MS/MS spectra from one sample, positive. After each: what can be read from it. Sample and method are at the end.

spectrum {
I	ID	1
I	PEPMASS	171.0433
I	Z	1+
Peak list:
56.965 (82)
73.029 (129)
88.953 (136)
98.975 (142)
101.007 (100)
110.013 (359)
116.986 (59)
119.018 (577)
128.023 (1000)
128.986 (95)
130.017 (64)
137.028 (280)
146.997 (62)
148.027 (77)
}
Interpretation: Formula: undetermined. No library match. Observed at 0.2 min.

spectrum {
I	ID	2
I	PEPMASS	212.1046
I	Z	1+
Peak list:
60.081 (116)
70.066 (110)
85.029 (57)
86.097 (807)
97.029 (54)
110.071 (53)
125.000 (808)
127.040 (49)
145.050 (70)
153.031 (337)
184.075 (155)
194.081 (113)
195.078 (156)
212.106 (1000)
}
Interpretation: Likely 2-[ethoxy(hydroxy)phosphoryl]oxyethyl-trimethylazanium, CCOP(=O)(O)OCC[N+](C)(C)C (C7H19NO4P, [M]+). Observed at 0.3 min.
Chance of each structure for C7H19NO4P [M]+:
  2-[ethoxy(hydroxy)phosphoryl]oxyethyl-trimethylazanium, CCOP(=O)(O)OCC[N+](C)(C)C: 0.76
  none of these: 0.24
Assigned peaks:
  60.081 C3H10N+ protonated trimethylamine
  70.066 C4H8N+
  86.097 C5H12N+
  125.000 C2H6O4P+ loss of C5H13N
  153.031 C4H10O4P+ (*CCOP(=O)(O)OCC)
  195.078 C7H16O4P+ loss of NH3
  212.106 precursor

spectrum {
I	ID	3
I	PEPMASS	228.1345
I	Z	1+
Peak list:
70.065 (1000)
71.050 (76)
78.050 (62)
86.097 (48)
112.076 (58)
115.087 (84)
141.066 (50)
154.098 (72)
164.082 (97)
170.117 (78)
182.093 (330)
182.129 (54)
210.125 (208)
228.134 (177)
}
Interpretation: C10H18N3O3+; most likely C10H17N3O3 as [M+H]+. No structure assigned. Observed at 0.5 min.
Assigned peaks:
  70.065 C4H8N+
  71.050 C4H7O+
  86.097 C5H12N+
  112.076 C6H10NO+
  115.087 C5H11N2O+
  141.066 C6H9N2O2+ loss of C4H9NO
  154.098 C7H12N3O+ loss of C3H6O2
  164.082 C8H10N3O+ loss of C2H8O2
  170.117 C9H16NO2+ loss of CH2N2O
  182.093 C8H12N3O2+ loss of C2H6O
  182.129 C9H16N3O+ loss of CH2O2
  210.125 C10H16N3O2+ loss of H2O
  228.134 precursor

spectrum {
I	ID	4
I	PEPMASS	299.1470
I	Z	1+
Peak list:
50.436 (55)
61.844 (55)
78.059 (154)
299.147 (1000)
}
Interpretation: Ion formula probably C13H24NaO6+. This scan alone may not settle the call. Observed at 0.7 min.

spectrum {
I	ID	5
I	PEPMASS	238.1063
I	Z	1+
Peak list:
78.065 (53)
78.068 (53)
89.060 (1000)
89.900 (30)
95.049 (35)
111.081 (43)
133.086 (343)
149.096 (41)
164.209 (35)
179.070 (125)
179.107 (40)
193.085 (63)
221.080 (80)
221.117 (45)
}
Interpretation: Low-mass fragments fit 133.086 C6H13O3+, 89.060 C4H9O2+. Possible markers: 133.086 (polyethylene glycol unit), 89.060 (polyethylene glycol unit). Formula: undetermined. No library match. Observed at 0.9 min.

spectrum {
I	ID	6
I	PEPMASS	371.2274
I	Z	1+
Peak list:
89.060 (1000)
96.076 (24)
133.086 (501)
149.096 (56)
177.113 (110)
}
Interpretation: Likely Octaethylene glycol, OCCOCCOCCOCCOCCOCCOCCOCCO (C16H34O9, [M+H]+). Class: Organooxygen compounds. Observed at 2.3 min.
Chance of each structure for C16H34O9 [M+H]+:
  Octaethylene glycol, OCCOCCOCCOCCOCCOCCOCCOCCO: 0.72
  none of these: 0.28
Assigned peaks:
  89.060 C4H9O2+ (*CCOCCO)
  133.086 C6H13O3+ (*CCOCCOCCO)
  149.096 C10H13O+
  177.113 C8H17O4+ (*CCOCCOCCOCCO)

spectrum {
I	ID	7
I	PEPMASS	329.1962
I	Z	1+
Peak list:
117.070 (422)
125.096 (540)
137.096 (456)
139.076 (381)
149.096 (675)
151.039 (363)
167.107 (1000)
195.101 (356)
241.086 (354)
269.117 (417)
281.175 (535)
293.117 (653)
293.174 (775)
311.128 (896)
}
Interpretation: C17H29O6+; most likely C17H28O6 as [M+H]+. No structure assigned. Observed at 3.0 min.
Assigned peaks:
  117.070 C9H9+
  137.096 C9H13O+
  139.076 C8H11O2+
  149.096 C10H13O+
  151.039 C8H7O3+
  167.107 C10H15O2+
  195.101 C11H15O3+
  281.175 C16H25O4+ loss of CH4O2
  293.174 C17H25O4+ loss of 2 H2O

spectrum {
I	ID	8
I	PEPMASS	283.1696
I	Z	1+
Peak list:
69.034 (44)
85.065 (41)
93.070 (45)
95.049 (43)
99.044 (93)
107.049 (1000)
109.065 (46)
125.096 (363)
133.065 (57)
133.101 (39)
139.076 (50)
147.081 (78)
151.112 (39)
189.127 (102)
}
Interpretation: Ion formula probably C19H23O2+. Possibly formed in the source. Observed at 3.5 min.
Assigned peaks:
  69.034 C4H5O+
  85.065 C5H9O+
  93.070 C7H9+
  95.049 C6H7O+
  99.044 C5H7O2+
  107.049 C7H7O+
  109.065 C7H9O+
  133.065 C9H9O+
  139.076 C8H11O2+
  147.081 C10H11O+
  189.127 C13H17O+ loss of C6H6O

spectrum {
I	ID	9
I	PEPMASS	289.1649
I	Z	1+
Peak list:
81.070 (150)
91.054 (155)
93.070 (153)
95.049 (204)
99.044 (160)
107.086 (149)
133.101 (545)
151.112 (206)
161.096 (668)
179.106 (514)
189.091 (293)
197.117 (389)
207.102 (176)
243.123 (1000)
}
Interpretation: Ion formula probably C14H25O6+. The call may need more than this one scan. Observed at 3.8 min.
Assigned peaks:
  81.070 C6H9+
  91.054 C7H7+
  93.070 C7H9+
  95.049 C6H7O+
  99.044 C5H7O2+
  107.086 C8H11+
  133.101 C10H13+
  151.112 C10H15O+
  161.096 C11H13O+
  179.106 C11H15O2+
  189.091 C12H13O2+
  197.117 C11H17O3+ loss of C3H8O3
  207.102 C12H15O3+ loss of C2H10O3
  243.123 C12H19O5+ loss of C2H6O

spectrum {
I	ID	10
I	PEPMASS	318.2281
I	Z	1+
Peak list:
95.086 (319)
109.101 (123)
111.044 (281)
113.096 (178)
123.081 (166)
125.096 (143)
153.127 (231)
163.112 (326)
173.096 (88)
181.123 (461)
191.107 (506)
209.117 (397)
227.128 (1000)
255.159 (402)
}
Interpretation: C16H32NO5+; most likely C16H28O5 as [M+NH4]+. No structure assigned. Much of the strong signal is not assigned to this ion. Observed at 5.0 min.

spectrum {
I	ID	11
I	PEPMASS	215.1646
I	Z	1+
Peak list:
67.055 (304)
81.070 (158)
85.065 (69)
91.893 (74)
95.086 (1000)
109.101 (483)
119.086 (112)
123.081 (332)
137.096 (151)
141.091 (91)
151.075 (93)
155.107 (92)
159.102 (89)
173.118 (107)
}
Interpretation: C12H23O3+; most likely C12H22O3 as [M+H]+. No structure assigned. Observed at 5.2 min.
Chance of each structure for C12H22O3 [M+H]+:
  propyl 9-oxononanoate, CCCOC(=O)CCCCCCCC=O: 0.08
  propyl 8-oxononanoate, CCCOC(=O)CCCCCCC(C)=O: 0.05
  none of these: 0.87
Assigned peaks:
  67.055 C5H7+
  81.070 C6H9+
  85.065 C5H9O+
  95.086 C7H11+
  109.101 C8H13+
  119.086 C9H11+ loss of C3H12O3
  137.096 C9H13O+ loss of C3H10O2
  141.091 C8H13O2+ loss of C4H10O
  155.107 C9H15O2+ loss of C3H8O
  159.102 C8H15O3+ loss of C4H8
  173.118 C9H17O3+ loss of C3H6

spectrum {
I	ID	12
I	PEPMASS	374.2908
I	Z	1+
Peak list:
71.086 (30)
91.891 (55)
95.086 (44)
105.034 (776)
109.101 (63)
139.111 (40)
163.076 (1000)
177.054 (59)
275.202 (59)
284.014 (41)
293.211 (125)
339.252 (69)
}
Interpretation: Ion formula probably C20H40NO5+. This scan alone may not settle the call. Observed at 5.4 min.
Assigned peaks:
  95.086 C7H11+
  105.034 C7H5O+
  109.101 C8H13+
  163.076 C10H11O2+
  293.211 C18H29O3+ loss of C2H11NO2

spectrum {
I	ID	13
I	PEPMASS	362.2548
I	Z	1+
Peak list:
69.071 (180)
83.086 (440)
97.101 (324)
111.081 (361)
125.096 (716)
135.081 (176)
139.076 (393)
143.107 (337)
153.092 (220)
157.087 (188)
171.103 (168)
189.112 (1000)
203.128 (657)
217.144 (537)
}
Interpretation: C18H36NO6+; most likely C18H32O6 as [M+NH4]+. No structure assigned. Class: Fatty Acyls. Observed at 5.4 min.
Assigned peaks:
  69.071 C5H9+
  83.086 C6H11+
  97.101 C7H13+
  111.081 C7H11O+
  135.081 C9H11O+
  139.076 C8H11O2+
  143.107 C8H15O2+
  153.092 C9H13O2+
  157.087 C8H13O3+
  171.103 C9H15O3+
  189.112 C9H17O4+
  203.128 C10H19O4+
  217.144 C11H21O4+

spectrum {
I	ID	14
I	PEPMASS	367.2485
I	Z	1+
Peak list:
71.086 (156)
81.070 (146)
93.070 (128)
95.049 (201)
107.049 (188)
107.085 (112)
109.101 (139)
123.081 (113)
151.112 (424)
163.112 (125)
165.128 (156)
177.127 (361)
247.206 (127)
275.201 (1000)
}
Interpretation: C21H35O5+; most likely C21H34O5 as [M+H]+. No structure assigned. Observed at 5.6 min.
Assigned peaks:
  71.086 C5H11+
  81.070 C6H9+
  93.070 C7H9+
  95.049 C6H7O+
  107.049 C7H7O+
  107.085 C8H11+
  109.101 C8H13+
  151.112 C10H15O+
  163.112 C11H15O+
  165.128 C11H17O+
  177.127 C12H17O+
  247.206 C17H27O+
  275.201 C18H27O2+ loss of C3H8O3

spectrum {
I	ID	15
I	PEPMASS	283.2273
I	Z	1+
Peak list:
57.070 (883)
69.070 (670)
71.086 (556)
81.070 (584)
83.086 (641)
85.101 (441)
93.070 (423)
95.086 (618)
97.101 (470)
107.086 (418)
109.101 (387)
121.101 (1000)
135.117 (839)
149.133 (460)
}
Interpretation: Ion formula probably C17H31O3+. Observed at 5.7 min.
Assigned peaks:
  57.070 C4H9+
  69.070 C5H9+
  71.086 C5H11+
  81.070 C6H9+
  83.086 C6H11+
  85.101 C6H13+
  93.070 C7H9+
  95.086 C7H11+
  97.101 C7H13+
  107.086 C8H11+
  109.101 C8H13+
  121.101 C9H13+
  135.117 C10H15+
  149.133 C11H17+

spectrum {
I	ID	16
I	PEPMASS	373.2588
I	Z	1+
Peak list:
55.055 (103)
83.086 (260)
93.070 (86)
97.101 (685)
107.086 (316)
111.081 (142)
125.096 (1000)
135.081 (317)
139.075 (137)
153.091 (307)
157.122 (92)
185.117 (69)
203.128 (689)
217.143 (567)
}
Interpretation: C20H37O6+; most likely C20H36O6 as [M+H]+. No structure assigned. Class: Fatty Acyls. Observed at 5.9 min.
Assigned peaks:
  55.055 C4H7+
  83.086 C6H11+
  93.070 C7H9+
  97.101 C7H13+
  107.086 C8H11+
  111.081 C7H11O+
  135.081 C9H11O+
  139.075 C8H11O2+
  153.091 C9H13O2+
  157.122 C9H17O2+
  185.117 C10H17O3+
  203.128 C10H19O4+
  217.143 C11H21O4+

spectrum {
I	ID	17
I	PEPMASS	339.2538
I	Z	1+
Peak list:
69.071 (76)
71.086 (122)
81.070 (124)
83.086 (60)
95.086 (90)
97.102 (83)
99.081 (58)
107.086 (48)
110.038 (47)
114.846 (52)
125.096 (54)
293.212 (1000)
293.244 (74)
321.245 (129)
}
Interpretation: A weak lead: FA 18:3;O2 ethyl ester, C20H34O4, [M+H]+. Observed at 6.0 min.
Assigned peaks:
  69.071 C5H9+
  71.086 C5H11+
  81.070 C6H9+
  83.086 C6H11+
  95.086 C7H11+
  97.102 C7H13+
  99.081 C6H11O+
  107.086 C8H11+
  293.212 C18H29O3+ loss of C2H6O

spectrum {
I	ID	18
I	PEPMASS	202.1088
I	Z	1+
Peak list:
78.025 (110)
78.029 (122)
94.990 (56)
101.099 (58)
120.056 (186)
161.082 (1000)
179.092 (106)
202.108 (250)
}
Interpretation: Ion formula C10H12N5+; adduct and structure open. This scan alone may not settle the call. Observed at 8.6 min.
Assigned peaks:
  120.056 C6H6N3+ loss of C4H6N2
  161.082 C8H9N4+ loss of C2H3N
  202.108 precursor

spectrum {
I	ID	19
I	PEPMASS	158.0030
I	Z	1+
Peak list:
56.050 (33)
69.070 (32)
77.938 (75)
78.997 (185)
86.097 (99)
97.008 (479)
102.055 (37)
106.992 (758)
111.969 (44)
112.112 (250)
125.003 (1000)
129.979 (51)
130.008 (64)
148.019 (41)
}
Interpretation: Formula: undetermined. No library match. Observed at 10.7 min.

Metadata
Organism or sample type: Homo sapiens
Mass spectrometer: Q Exactive
Sample: material: skin swab
Data set: Pharm vs Control Skin study
Accession: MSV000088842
